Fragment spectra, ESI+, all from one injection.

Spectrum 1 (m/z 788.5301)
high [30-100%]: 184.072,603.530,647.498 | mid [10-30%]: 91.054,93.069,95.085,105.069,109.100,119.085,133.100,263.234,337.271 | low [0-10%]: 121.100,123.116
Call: Fragments with one fitting formula: 133.100 C10H13+, 123.116 C9H15+, 121.100 C9H13+, 119.085 C9H11+, 109.100 C8H13+, 105.069 C8H9+, 95.085 C7H11+, 93.069 C7H9+, 91.054 C7H7+. It comes off at 49.7 min.

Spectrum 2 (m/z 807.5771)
high [30-100%]: 184.013 | mid [10-30%]: 184.994 [C2H6N2O6P+],422.354,423.276,577.677,789.693 | low [0-10%]: 185.972,231.140,480.437,578.737,622.567,653.599,666.506,749.227
Call: Likely the lipid PC 34:2;O2 (C42H80NO10P, [M+NH4]+). A better scan would help confirm this. Estimated probability 0.74. It comes off at 48.2 min.

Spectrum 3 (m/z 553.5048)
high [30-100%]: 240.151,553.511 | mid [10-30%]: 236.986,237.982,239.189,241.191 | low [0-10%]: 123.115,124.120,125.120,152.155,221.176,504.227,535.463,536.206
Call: Ion formula probably C35H67O4+. The selected precursor is its M+2 isotope peak. It comes off at 46.9 min.

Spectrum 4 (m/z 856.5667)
high [30-100%]: 184.072 [C5H15NO4P+] | mid [10-30%]: 124.999 [C2H6O4P+],185.075 | low [0-10%]: 98.984,186.076
Call: Ion formula probably C46H83NO11P+. Estimated probability 0.64. It comes off at 48.0 min.

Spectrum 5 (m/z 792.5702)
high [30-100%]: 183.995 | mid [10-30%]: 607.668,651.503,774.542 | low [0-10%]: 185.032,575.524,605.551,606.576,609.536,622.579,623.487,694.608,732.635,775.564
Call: Ion formula probably C42H83NO10P+. A better scan would help confirm this. It comes off at 48.6 min.

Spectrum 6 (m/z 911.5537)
high [30-100%]: 651.551 [C40H75O6+] | mid [10-30%]: 341.286,367.210 [C20H31O6+] | low [0-10%]: 293.168,311.264,652.536,669.643,893.506
Call: Likely formula C49H83O13P ([M+H]+, ion C49H84O13P+). Likely class: Glycerophospholipids. A better scan would help confirm this. Estimated probability 0.87. It comes off at 47.2 min.

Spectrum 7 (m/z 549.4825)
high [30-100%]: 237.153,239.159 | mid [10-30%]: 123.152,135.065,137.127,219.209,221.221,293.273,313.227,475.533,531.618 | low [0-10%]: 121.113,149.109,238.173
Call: The ion is C35H65O4+. A better scan would help confirm this. It comes off at 46.5 min.

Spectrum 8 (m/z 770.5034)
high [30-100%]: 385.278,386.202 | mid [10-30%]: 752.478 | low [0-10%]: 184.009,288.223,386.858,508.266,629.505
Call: Ion formula probably C45H73NO7P+. A better scan would help confirm this. It comes off at 49.2 min.

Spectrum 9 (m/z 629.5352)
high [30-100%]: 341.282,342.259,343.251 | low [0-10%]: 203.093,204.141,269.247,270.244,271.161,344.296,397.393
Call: Ion formula probably C41H71O4+. The selected precursor is its M+2 isotope peak. It comes off at 47.9 min.

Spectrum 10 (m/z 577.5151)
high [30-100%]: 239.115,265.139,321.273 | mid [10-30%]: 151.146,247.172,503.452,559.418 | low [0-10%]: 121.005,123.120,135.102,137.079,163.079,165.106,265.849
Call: The ion is C37H69O4+. A better scan would help confirm this. Much of the strong signal is not assigned to this ion. It comes off at 46.3 min.

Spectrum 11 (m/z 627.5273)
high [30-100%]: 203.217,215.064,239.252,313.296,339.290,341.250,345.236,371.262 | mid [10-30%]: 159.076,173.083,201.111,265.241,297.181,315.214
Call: The ion is C41H71O4+. A better scan would help confirm this. Much of the strong signal is not assigned to this ion. It comes off at 47.0 min.

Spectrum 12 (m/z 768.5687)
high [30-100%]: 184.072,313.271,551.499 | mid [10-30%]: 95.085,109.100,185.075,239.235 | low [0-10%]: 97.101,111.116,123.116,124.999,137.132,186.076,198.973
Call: Fragments with one fitting formula: 123.116 C9H15+, 109.100 C8H13+, 97.101 C7H13+, 95.085 C7H11+. It comes off at 47.0 min.

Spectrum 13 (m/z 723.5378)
high [30-100%]: 540.471 [C34H63NNaO2+],664.463 [C36H68NNaO6P+] | mid [10-30%]: 146.981 [C2H5NaO4P+] | low [0-10%]: 184.072,500.479,518.490,723.536 [precursor]
Call: A weak lead: SM 34:2;O2, C39H77N2O6P, [M+Na]+. Estimated probability 0.54. It comes off at 45.8 min.

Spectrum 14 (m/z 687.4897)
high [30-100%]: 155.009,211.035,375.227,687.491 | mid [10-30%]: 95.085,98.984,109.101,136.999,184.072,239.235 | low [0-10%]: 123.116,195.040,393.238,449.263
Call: Ranked ion formulas (unconfirmed): C38H72O8P+ 0.89. The first would be C38H71O8P as [M+H]+. Assuming C38H72O8P+: fragment formulas: 449.263 C22H42O7P+, 393.238 C19H38O6P+, 375.227 C19H36O5P+, 239.235 C16H31O+, 211.035 C6H12O6P+, 195.040 C6H12O5P+, 155.009 C3H8O5P+, 136.999 C3H6O4P+, 123.116 C9H15+, 109.101 C8H13+, 98.984 H4O4P+, 95.085 C7H11+. It comes off at 45.7 min.

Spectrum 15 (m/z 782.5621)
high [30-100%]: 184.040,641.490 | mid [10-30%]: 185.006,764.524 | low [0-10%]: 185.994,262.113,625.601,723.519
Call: Ion formula probably C44H81NO8P+. It comes off at 46.7 min.

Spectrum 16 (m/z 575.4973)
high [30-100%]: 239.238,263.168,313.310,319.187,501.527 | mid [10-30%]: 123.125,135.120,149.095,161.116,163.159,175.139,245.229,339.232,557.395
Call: Fragments with one fitting formula: 161.116 C8H17O3+, 149.095 C10H13O+. It comes off at 45.8 min.

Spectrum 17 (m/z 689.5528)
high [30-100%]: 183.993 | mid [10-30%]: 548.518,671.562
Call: The ion is C38H78N2O6P+. A better scan would help confirm this. It comes off at 48.3 min.

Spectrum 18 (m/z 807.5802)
high [30-100%]: 184.000 [C3H7NO6P+],623.509 | mid [10-30%]: 184.993,186.017,577.561 [C37H73N2O2+],651.579 [C41H80O3P+],667.585,790.613 | low [0-10%]: 262.088,482.396,578.531,609.487,649.637,678.563 [C41H76NO6+]
Call: A weak lead: PC 34:2;O2, C42H80NO10P, [M+NH4]+. A better scan would help confirm this. Estimated probability 0.59. It comes off at 47.7 min.

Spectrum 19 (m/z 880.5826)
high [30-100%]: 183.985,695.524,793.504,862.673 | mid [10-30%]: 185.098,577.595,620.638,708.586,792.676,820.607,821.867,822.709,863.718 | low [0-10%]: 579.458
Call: Ion formula probably C45H87NO13P+. It comes off at 48.3 min.

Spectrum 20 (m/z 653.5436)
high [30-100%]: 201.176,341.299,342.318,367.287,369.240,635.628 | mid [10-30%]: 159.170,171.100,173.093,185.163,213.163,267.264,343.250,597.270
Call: The ion is C43H73O4+. A better scan would help confirm this. Much of the strong signal is not assigned to this ion. It comes off at 48.5 min.

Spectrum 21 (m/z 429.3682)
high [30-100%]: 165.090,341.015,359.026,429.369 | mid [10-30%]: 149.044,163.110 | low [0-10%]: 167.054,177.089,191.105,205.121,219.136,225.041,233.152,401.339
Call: Reads as siloxane background ion. Estimated probability 0.95. It comes off at 49.0 min.

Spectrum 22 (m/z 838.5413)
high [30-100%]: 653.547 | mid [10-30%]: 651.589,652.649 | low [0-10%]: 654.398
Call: Ion formula probably C46H79NO10P+. The selected precursor is its M+2 isotope peak. Estimated probability 0.52. It comes off at 47.7 min.

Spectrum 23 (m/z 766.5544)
high [30-100%]: 184.015 [C7H7NO3P+],625.453,748.543 [C40H79NO9P+] | mid [10-30%]: 382.250 [C28H32N+],388.308,406.203,705.437 | low [0-10%]: 341.263,403.262,437.271,496.331,549.601,707.523,749.560
Call: Ion formula probably C40H81NO10P+. A better scan would help confirm this. Estimated probability 0.71. It comes off at 45.9 min.

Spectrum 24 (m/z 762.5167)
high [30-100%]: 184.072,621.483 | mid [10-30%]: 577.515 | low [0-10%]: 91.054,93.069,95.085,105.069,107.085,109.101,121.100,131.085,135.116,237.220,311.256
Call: Fragments with one fitting formula: 135.116 C10H15+, 131.085 C10H11+, 121.100 C9H13+, 109.101 C8H13+, 107.085 C8H11+, 105.069 C8H9+, 95.085 C7H11+, 93.069 C7H9+, 91.054 C7H7+. It comes off at 48.4 min.

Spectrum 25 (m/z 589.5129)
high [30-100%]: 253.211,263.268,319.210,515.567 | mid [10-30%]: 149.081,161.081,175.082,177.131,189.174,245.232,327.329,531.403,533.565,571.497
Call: The ion is C38H69O4+. A better scan would help confirm this. Much of the strong signal is not assigned to this ion. It comes off at 47.3 min.

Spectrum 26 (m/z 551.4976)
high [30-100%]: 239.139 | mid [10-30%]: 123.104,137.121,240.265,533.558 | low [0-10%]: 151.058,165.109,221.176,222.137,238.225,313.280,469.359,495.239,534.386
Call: The ion is C35H67O4+. A better scan would help confirm this. It comes off at 46.1 min.

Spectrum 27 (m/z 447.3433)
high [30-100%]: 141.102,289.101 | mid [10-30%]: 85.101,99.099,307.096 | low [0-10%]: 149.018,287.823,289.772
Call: Fragments with one fitting formula: 141.102 C7H13N2O+, 85.101 C6H13+. It comes off at 46.2 min.

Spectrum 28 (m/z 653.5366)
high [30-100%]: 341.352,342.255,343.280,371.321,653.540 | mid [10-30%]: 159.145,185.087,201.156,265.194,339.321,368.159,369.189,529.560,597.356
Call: No annotation. It comes off at 47.5 min.

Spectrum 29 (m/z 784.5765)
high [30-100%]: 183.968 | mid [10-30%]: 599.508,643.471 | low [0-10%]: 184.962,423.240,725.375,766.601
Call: Ion formula probably C44H83NO8P+. A better scan would help confirm this. Much of the strong signal is not assigned to this ion. It comes off at 49.3 min.

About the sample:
Source: Mus musculus
Study design: Lipidomics of mouse lungs during normal postnatal development, comparing post-natal day 7, day 14 and adult animals. Lipid fractions from a modified Folch extraction were analysed by LC-MS/MS.
Strain: C57BL/6J
Material: lung
Method: LC-MS/MS lipidomics, HSS T3 column, Velos Orbitrap, positive mode
Study: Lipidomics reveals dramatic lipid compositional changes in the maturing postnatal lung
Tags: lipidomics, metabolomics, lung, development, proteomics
